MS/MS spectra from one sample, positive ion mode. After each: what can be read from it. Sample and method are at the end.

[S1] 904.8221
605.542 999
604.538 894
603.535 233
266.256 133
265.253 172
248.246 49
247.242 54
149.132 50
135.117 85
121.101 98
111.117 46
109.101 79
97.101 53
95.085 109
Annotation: Ion formula C57H108NO6+; adduct and structure open. The selected precursor is its M+2 isotope peak. Observed at 1692 s.

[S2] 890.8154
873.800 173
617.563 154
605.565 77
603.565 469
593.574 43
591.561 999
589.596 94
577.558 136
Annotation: Ion formula probably C56H108NO6+. Class: Glycerolipids. A better scan would help confirm this. (p = 0.76). Observed at 1713 s.
Peaks:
- 577.558 C38H73O3+

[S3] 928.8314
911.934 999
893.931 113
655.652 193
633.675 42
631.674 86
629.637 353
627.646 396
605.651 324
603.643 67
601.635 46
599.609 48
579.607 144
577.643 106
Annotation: Ion formula probably C59H110NO6+. Observed at 1711 s.

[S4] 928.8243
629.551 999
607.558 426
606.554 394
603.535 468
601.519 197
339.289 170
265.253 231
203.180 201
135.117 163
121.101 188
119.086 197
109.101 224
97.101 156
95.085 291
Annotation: Ion formula probably C59H108NO6+. Observed at 1692 s.

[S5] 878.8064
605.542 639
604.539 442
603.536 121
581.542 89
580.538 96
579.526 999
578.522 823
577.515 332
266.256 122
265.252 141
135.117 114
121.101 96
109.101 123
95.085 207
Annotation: Ion formula probably C55H106NO6+. The selected precursor is its M+2 isotope peak. Observed at 1699 s.

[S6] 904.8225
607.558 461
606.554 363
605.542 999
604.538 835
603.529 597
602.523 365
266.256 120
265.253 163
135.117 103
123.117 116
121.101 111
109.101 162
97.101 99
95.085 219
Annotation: Ion formula C57H108NO6+; adduct and structure open. The selected precursor is its M+2 isotope peak. Observed at 1701 s.

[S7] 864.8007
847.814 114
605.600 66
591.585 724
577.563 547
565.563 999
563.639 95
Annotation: Ion formula probably C54H106NO6+. A better scan would help confirm this. Observed at 1703 s.

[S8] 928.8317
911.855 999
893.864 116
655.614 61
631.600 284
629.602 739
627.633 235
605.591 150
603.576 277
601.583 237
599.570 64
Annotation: Ion formula probably C59H110NO6+. A better scan would help confirm this. Observed at 1702 s.

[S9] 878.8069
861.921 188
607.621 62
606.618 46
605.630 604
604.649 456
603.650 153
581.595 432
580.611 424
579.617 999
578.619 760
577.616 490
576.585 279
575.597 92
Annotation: Ion formula probably C55H106NO6+. The selected precursor is its M+2 isotope peak. Observed at 1709 s.

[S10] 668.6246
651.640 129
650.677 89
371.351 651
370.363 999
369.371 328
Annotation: Ion formula probably C45H80NO2+. The selected precursor is its M+2 isotope peak. Observed at 1715 s.

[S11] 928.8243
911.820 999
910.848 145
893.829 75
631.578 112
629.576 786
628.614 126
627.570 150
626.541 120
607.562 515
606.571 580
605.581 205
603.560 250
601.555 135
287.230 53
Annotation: Ion formula probably C59H108NO6+. The selected precursor is its M+2 isotope peak. Observed at 1692 s.

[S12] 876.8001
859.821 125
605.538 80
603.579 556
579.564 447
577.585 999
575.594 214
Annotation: Ion formula probably C55H106NO6+. A better scan would help confirm this. Observed at 1711 s.

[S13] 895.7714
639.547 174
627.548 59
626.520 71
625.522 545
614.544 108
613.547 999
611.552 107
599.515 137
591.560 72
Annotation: Ion formula C56H104NaO6+; adduct and structure open. A better scan would help confirm this. Observed at 1712 s.

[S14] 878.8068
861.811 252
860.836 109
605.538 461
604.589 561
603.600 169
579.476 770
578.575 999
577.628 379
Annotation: Ion formula probably C55H106NO6+. The selected precursor is its M+2 isotope peak. Observed at 1690 s.

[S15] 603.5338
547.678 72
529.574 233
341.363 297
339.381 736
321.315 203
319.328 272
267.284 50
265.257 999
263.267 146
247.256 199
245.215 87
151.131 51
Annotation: Ion formula C39H71O4+; adduct and structure open. A better scan would help confirm this. Observed at 1709 s.

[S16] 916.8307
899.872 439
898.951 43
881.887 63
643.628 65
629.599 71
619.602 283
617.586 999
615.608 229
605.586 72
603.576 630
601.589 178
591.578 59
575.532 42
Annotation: Ion C58H110NO6+, likely [M+NH4]+ of C58H106O6; structure open. (p = 0.73). Observed at 1722 s.
Peaks:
- 605.586 C40H77O3+
- 615.608 C42H79O2+
- 617.586 C41H77O3+
- 619.602 C41H79O3+

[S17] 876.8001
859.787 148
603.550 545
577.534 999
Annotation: Ion formula C55H106NO6+; adduct and structure open. A better scan would help confirm this. Much of the strong signal is not assigned to this ion. Observed at 1692 s.

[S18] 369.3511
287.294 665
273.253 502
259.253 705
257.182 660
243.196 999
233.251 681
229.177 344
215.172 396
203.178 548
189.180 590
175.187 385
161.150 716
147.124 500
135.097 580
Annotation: Ion formula probably C27H45+. A better scan would help confirm this. Much of the strong signal is not assigned to this ion. Observed at 1725 s.

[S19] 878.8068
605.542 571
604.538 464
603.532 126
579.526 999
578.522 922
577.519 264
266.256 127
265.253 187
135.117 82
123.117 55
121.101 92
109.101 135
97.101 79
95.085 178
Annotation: Ion formula probably C55H106NO6+. The selected precursor is its M+2 isotope peak. Observed at 1690 s.

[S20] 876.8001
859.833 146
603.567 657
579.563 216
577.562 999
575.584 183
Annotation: Ion formula probably C55H106NO6+. A better scan would help confirm this. Observed at 1701 s.

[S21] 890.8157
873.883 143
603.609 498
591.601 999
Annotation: Ion formula probably C56H108NO6+. Much of the strong signal is not assigned to this ion. Observed at 1704 s.

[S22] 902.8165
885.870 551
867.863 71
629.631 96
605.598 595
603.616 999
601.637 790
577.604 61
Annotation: Ion formula probably C57H108NO6+. Observed at 1705 s.

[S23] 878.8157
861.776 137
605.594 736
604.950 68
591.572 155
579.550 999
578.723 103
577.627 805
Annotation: Ion formula probably C55H108NO6+. Observed at 1721 s.

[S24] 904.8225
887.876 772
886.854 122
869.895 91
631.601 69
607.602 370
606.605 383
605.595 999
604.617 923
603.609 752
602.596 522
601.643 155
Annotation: Ion formula probably C57H108NO6+. The selected precursor is its M+2 isotope peak. Observed at 1701 s.

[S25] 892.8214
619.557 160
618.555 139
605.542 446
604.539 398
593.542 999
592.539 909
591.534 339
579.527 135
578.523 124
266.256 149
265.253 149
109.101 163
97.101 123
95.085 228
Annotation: Ion formula probably C56H108NO6+. The selected precursor is its M+2 isotope peak. Observed at 1708 s.

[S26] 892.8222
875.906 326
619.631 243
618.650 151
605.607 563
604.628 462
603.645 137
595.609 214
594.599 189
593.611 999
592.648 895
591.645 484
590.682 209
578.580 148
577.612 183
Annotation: Ion formula probably C56H108NO6+. The selected precursor is its M+2 isotope peak. Observed at 1718 s.

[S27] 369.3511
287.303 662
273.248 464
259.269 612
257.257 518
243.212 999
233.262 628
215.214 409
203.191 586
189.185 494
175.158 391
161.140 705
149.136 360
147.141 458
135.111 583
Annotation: Ion formula probably C27H45+. Much of the strong signal is not assigned to this ion. Observed at 1698 s.

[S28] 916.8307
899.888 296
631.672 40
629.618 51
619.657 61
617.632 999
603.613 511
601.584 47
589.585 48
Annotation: Ion formula probably C58H110NO6+. Observed at 1709 s.

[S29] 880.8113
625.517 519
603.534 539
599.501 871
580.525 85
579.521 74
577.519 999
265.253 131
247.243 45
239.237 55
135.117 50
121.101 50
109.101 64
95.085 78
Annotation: Low-mass fragments fit 121.101 C9H13+, 109.101 C8H13+, 95.085 C7H11+. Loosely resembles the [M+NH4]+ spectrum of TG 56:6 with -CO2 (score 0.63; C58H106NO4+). Observed at 1696 s.

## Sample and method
Species: Homo sapiens
Mass spectrometer: LTQ Velos ETD
Material: blood plasma
Method: LC-MS/MS lipidomics positive mode
Clinical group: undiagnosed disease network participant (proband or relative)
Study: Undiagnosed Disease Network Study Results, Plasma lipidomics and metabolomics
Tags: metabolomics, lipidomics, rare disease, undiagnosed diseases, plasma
